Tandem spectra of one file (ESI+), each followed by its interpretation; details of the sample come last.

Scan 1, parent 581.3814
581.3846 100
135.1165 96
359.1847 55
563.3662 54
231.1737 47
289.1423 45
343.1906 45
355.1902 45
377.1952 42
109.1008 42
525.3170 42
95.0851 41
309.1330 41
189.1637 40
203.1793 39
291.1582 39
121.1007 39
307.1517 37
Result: Ion formula probably C36H53O6+. Elutes at 709 s.
Peak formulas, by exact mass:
  95.0851 = C7H11+
  109.1008 = C8H13+
  121.1007 = C9H13+
  135.1165 = C10H15+
  189.1637 = C14H21+
  203.1793 = C15H23+
  231.1737 = C16H23O+
  289.1423 = C17H21O4+
  291.1582 = C17H23O4+
  309.1330 = C16H21O6+
  355.1902 = C22H27O4+
  359.1847 = C21H27O5+
  377.1952 = C21H29O6+
  581.3846 = C36H53O6+ (precursor)

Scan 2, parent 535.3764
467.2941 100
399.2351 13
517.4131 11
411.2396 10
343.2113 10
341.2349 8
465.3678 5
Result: Ion formula probably C35H51O4+. A better scan would help confirm this. Much of the strong signal is not assigned to this ion. Elutes at 711 s.

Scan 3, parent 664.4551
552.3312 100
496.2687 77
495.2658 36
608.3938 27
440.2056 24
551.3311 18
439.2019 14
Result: Ion formula probably C42H64O4P+. The selected precursor is its M+1 isotope peak. Elutes at 711 s.

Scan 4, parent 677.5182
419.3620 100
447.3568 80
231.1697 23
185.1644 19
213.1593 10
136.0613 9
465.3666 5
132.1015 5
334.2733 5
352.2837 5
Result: Low-mass fragments fit 136.0613 C5H6N5+, 132.1015 C6H14NO2+. Elutes at 713 s.

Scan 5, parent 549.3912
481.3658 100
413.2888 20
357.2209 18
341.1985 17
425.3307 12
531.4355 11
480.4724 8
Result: Ion formula probably C36H53O4+. Likely class: Prenol lipids. A better scan would help confirm this. Elutes at 713 s.
Peak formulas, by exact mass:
  481.3658 = C32H49O3+ (loss of C4H4O)

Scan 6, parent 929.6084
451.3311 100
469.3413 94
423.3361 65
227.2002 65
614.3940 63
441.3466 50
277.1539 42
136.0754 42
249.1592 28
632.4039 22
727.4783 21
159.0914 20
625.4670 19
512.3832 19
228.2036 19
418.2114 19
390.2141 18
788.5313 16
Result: Low-mass fragments fit 159.0914 C10H11N2+, 136.0754 C8H10NO+. Elutes at 713 s.

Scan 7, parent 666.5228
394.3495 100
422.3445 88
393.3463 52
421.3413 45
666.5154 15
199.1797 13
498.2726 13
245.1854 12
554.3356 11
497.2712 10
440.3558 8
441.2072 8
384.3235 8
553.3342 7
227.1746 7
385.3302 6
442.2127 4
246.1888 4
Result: Ion formula probably C37H69N4O6+. The selected precursor is its M+1 isotope peak. Elutes at 715 s.

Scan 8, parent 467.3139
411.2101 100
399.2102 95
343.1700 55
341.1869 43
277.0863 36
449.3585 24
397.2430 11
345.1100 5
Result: Ion formula probably C30H43O4+. A better scan would help confirm this. Much of the strong signal is not assigned to this ion. Elutes at 715 s.

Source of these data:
Source given for the study: soil microbial community
MS platform: LTQ Orbitrap Velos Pro
Time: 30 min after wet-up
Material: arid grassland soil
Method: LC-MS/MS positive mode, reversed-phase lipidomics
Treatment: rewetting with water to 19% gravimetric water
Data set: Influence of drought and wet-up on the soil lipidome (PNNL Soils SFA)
